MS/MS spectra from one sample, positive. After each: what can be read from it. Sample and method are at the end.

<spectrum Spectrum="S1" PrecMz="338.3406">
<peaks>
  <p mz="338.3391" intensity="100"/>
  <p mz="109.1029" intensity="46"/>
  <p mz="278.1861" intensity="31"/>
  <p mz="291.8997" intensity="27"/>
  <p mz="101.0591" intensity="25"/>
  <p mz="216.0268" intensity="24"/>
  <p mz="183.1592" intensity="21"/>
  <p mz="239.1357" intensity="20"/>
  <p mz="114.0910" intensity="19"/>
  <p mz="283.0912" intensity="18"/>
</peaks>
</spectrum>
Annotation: Best ion formula, uncertain: C22H44NO+. This scan alone may not settle the call. Elutes at 9.3 min.

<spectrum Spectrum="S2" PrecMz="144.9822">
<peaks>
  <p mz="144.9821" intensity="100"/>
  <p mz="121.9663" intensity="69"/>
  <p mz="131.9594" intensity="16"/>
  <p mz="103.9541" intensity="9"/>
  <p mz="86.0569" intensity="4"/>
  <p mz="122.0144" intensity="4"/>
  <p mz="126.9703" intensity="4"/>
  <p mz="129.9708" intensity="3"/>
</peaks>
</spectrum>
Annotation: Best ion formula, uncertain: C5H2N2NaS+. This scan alone may not settle the call. Elutes at 9.1 min.

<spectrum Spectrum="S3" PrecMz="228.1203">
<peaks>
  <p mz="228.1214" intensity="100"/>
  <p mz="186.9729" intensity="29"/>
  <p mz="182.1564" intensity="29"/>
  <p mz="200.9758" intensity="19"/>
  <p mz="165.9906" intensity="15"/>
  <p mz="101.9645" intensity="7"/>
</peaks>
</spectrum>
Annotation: The ion is C9H19NNaO4+. This ion alone may not settle the call. Elutes at 9.3 min.

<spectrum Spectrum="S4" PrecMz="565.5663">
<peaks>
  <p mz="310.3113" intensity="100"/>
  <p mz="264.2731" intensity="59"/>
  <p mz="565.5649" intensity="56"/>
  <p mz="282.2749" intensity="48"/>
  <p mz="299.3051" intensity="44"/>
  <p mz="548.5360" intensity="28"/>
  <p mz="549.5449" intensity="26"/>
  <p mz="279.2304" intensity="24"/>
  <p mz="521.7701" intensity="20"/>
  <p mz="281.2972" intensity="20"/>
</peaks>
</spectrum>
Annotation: Best ion formula, uncertain: C36H73N2O2+. Elutes at 9.4 min.

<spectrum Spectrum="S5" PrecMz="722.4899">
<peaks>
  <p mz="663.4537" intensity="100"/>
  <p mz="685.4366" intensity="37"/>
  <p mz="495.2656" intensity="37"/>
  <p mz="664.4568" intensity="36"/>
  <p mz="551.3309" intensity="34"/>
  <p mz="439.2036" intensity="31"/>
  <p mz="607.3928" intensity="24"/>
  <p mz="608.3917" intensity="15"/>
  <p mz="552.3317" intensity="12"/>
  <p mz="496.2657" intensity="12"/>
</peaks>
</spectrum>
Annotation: Best ion formula, uncertain: C44H69NO5P+. Confidence 0.58. Elutes at 9.4 min.
Annotated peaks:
  439.2036 C26H32O4P+
  495.2656 C30H40O4P+
  496.2657 C29H39NO4P+
  551.3309 C34H48O4P+
  607.3928 C38H56O4P+
  608.3917 C37H55NO4P+
  663.4537 C42H64O4P+

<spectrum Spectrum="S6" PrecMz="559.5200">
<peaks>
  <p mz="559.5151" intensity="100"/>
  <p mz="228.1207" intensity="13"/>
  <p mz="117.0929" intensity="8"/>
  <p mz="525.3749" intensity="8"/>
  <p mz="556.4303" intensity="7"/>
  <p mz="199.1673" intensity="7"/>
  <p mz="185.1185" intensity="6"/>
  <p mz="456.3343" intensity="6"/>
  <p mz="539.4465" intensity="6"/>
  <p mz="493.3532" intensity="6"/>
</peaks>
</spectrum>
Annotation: The ion is C34H68N2NaO2+. This ion alone may not settle the call. Elutes at 8.9 min.

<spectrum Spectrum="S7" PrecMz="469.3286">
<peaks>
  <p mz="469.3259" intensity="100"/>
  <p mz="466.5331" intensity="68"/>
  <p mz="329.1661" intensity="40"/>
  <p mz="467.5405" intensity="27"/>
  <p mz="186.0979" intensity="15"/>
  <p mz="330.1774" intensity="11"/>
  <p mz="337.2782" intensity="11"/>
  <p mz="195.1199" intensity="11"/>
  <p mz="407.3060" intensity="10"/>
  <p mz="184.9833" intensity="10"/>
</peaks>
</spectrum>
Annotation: The ion is C28H46NaO4+. This ion alone may not settle the call. Some main peaks are unassigned, so the spectrum may be mixed. Elutes at 9.2 min.

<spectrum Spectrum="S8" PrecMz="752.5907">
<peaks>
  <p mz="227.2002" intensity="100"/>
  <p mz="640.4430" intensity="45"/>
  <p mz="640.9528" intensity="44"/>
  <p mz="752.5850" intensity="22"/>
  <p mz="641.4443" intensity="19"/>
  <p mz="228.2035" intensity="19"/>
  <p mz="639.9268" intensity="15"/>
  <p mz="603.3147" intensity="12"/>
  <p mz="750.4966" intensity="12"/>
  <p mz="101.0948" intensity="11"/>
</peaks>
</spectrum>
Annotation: Best ion formula, uncertain: C40H82NO11+. This scan alone may not settle the call. Some main peaks are unassigned, so the spectrum may be mixed. Elutes at 9.1 min.

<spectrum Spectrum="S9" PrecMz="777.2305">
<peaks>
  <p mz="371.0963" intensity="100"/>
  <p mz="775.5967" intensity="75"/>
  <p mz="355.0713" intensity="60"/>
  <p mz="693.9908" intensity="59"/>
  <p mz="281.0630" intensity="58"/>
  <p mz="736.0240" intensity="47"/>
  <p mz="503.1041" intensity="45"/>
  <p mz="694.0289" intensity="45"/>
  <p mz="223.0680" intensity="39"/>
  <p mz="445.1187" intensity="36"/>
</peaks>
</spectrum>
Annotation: Likely siloxane background ion. This scan alone may not settle the call. Confidence 0.93. Elutes at 9.1 min.

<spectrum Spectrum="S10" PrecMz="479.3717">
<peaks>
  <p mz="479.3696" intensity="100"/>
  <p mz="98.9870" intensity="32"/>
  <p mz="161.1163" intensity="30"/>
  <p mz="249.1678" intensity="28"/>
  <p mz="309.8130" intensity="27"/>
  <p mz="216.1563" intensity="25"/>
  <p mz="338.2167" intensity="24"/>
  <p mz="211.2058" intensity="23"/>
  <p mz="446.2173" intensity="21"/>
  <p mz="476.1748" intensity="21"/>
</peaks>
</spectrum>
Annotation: The ion is C27H52NaO5+. This ion alone may not settle the call. Some main peaks are unassigned, so the spectrum may be mixed. Elutes at 9.0 min.

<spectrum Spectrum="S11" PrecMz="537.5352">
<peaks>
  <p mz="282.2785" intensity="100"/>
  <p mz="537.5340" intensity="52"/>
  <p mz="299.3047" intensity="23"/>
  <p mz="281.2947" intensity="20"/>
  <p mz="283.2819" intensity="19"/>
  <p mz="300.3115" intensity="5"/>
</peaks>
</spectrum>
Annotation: Tentatively N-[2-(hexadecanoylamino)ethyl]hexadecanamide, CCCCCCCCCCCCCCCC(=O)NCCNC(=O)CCCCCCCCCCCCCCC or a related isomer (C34H68N2O2, [M+H]+). Confidence 0.68. Elutes at 8.9 min.
Annotated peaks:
  281.2947 C18H37N2+
  282.2785 C18H36NO+
  299.3047 C18H39N2O+
  537.5340 C34H69N2O2+ precursor
Possible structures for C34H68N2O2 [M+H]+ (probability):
  0.68 N-[2-(hexadecanoylamino)ethyl]hexadecanamide, CCCCCCCCCCCCCCCC(=O)NCCNC(=O)CCCCCCCCCCCCCCC
  0.32 something else

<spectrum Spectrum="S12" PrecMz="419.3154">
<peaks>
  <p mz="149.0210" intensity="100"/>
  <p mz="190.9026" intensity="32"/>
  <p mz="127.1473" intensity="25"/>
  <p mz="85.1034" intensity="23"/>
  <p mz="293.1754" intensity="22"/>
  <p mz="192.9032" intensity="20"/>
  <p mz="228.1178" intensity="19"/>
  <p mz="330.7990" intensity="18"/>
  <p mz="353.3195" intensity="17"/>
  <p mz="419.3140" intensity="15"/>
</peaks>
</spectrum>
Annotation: Best ion formula, uncertain: C26H43O4+. Some main peaks are unassigned, so the spectrum may be mixed. Elutes at 8.8 min.

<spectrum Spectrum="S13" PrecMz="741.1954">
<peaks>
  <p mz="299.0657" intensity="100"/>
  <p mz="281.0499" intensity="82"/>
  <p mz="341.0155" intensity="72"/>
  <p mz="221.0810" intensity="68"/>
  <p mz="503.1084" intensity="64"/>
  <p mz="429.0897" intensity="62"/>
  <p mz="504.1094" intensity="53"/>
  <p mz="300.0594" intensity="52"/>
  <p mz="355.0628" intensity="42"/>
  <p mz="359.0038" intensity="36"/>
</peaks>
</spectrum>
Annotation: Likely siloxane background ion. This scan alone may not settle the call. Confidence 0.91. Elutes at 9.1 min.

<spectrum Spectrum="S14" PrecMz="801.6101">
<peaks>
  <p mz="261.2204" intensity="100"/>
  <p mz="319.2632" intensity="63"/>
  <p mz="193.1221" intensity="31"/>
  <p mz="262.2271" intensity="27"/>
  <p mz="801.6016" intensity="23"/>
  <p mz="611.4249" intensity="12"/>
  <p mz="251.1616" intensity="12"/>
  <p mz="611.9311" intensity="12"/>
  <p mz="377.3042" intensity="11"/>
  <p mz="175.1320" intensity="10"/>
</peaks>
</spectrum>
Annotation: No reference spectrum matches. No formula scored well. Elutes at 8.9 min.

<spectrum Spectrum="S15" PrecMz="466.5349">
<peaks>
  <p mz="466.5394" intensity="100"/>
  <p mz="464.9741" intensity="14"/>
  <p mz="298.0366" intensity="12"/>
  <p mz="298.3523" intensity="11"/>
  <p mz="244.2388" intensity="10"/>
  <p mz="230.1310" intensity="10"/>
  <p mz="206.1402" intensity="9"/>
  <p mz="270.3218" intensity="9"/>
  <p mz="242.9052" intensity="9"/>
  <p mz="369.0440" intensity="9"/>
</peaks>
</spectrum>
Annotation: Best ion formula, uncertain: C32H68N+. This scan alone may not settle the call. Elutes at 9.3 min.

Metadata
Source: Homo sapiens
Acquired on: maXis
Preparation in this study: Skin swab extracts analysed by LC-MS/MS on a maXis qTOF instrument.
Sample metadata: material: skin swab extract
Dataset: skin swabs
